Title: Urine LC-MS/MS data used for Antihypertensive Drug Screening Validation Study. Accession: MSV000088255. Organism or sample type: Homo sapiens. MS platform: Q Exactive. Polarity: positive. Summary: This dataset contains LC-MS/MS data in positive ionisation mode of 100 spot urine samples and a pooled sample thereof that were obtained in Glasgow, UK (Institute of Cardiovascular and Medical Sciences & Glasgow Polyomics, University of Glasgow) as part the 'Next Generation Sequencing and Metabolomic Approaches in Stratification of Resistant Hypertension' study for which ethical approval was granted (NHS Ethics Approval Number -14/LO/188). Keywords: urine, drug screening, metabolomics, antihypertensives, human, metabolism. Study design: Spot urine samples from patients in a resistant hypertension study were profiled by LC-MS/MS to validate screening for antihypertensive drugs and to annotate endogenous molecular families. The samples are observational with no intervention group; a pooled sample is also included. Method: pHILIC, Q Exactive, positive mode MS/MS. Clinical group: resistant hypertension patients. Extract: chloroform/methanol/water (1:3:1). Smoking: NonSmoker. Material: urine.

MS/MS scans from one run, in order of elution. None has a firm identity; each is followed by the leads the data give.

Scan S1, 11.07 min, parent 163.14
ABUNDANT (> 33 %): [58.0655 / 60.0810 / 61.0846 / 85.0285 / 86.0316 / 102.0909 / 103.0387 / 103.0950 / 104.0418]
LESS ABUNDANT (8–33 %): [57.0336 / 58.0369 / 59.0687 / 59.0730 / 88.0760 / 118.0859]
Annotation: Not annotated.

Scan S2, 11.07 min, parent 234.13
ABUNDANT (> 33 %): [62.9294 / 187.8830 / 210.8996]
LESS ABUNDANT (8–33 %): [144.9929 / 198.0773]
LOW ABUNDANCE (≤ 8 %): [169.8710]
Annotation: Likely inorganic or metal-containing ion.

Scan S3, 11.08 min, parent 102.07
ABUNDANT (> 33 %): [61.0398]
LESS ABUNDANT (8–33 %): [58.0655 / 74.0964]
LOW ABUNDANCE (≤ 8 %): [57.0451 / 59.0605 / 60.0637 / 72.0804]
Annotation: Not annotated.

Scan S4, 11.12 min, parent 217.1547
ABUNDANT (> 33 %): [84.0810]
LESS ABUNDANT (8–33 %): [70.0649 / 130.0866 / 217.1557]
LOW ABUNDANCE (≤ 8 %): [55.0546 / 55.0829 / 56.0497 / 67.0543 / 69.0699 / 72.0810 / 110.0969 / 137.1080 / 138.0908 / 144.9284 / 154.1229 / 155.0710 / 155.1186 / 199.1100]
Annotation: By mass alone: 130.0866 C6H12NO2+, 84.0810 C5H10N+, 70.0649 C4H8N+.

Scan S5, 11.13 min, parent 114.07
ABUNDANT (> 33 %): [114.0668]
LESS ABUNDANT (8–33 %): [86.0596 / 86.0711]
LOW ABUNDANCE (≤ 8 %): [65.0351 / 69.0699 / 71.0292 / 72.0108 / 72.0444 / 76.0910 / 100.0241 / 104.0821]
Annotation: No confident match or formula.

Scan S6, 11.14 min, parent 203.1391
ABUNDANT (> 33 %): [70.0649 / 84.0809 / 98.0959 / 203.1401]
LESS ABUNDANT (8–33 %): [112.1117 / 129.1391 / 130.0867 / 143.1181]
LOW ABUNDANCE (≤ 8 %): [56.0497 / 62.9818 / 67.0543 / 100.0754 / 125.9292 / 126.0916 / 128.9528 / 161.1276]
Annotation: By mass alone: 143.1181 C7H15N2O+, 130.0867 C6H12NO2+, 129.1391 C7H17N2+, 112.1117 C7H14N+, 98.0959 C6H12N+, 84.0809 C5H10N+, 70.0649 C4H8N+.

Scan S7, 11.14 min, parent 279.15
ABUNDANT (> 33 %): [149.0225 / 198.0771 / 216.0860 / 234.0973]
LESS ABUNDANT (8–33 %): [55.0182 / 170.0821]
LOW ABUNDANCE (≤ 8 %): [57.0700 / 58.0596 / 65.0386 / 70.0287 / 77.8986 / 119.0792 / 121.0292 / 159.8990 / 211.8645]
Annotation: By mass alone: 65.0386 C5H5+, 57.0700 C4H9+, 55.0182 C3H3O+.

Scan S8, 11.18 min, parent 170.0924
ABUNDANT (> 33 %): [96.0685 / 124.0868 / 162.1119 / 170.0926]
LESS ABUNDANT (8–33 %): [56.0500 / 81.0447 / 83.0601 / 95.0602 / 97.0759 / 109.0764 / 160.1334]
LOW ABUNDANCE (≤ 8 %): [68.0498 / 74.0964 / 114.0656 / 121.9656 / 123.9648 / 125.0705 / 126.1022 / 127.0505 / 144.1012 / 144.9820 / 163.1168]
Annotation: By mass alone: 126.1022 C6H12N3+, 124.0868 C6H10N3+, 109.0764 C6H9N2+, 97.0759 C5H9N2+, 95.0602 C5H7N2+, 83.0601 C4H7N2+, 81.0447 C4H5N2+, 68.0498 C4H6N+, 56.0500 C3H6N+.

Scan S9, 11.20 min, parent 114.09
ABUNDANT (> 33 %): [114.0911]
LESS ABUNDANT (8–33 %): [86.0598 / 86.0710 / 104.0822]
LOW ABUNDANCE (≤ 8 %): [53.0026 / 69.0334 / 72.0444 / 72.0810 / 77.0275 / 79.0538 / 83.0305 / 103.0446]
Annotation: By mass alone: 86.0710 C3H8N3+, 86.0598 C4H8NO+, 72.0810 C4H10N+, 72.0444 C3H6NO+, 69.0334 C4H5O+.

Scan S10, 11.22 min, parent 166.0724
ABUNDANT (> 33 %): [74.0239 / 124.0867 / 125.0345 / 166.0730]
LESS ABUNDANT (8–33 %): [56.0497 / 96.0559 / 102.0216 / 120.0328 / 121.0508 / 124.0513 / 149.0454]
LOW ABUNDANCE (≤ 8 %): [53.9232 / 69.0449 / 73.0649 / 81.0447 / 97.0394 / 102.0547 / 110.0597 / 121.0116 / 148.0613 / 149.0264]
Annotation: By mass alone: 125.0345 C5H5N2O2+, 121.0508 C5H5N4+, 110.0597 C6H8NO+, 102.0547 C4H8NO2+, 97.0394 C4H5N2O+, 96.0559 C4H6N3+, 81.0447 C4H5N2+, 74.0239 C2H4NO2+, 73.0649 C4H9O+, 69.0449 C3H5N2+, 56.0497 C3H6N+.

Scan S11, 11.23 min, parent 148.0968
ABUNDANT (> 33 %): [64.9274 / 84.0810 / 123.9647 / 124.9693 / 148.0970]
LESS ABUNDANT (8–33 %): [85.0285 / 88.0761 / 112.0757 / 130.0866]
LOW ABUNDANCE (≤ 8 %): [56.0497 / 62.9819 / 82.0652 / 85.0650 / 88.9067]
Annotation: By mass alone: 130.0866 C6H12NO2+, 88.0761 C4H10NO+, 84.0810 C5H10N+.

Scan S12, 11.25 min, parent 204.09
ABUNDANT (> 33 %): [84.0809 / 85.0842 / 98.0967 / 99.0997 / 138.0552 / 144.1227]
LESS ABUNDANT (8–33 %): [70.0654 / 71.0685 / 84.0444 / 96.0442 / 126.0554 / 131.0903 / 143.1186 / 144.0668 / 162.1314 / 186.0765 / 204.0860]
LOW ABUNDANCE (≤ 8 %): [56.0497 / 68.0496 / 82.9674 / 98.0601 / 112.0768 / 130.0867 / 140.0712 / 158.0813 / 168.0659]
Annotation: By mass alone: 138.0552 C7H8NO2+, 98.0967 C6H12N+, 98.0601 C5H8NO+, 96.0442 C5H6NO+, 84.0809 C5H10N+, 84.0444 C4H6NO+, 70.0654 C4H8N+, 68.0496 C4H6N+, 56.0497 C3H6N+.

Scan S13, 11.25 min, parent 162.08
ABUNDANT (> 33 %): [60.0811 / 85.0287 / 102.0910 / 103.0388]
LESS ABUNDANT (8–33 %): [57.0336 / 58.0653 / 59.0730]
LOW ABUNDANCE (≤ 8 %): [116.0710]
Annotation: By mass alone: 102.0910 C5H12NO+, 60.0811 C3H10N+, 58.0653 C3H8N+.

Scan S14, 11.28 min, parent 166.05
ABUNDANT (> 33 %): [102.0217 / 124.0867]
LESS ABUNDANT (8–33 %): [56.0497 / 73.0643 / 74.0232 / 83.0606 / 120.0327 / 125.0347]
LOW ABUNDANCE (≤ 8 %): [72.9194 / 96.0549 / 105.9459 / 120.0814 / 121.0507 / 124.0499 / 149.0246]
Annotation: By mass alone: 125.0347 C5H5N2O2+, 121.0507 C5H5N4+, 74.0232 C2H4NO2+, 56.0497 C3H6N+.

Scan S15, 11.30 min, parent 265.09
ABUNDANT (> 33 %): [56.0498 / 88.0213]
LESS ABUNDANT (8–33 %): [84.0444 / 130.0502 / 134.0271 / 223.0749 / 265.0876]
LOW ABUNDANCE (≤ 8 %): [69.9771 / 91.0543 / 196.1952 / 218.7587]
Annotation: By mass alone: 130.0502 C5H8NO3+, 91.0543 C7H7+, 84.0444 C4H6NO+, 56.0498 C3H6N+.

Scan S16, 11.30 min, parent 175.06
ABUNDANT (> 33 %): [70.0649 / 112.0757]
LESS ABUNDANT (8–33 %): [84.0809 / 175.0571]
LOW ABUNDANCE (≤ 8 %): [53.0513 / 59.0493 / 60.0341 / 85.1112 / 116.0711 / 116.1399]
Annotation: By mass alone: 112.0757 C6H10NO+, 70.0649 C4H8N+, 59.0493 C3H7O+.
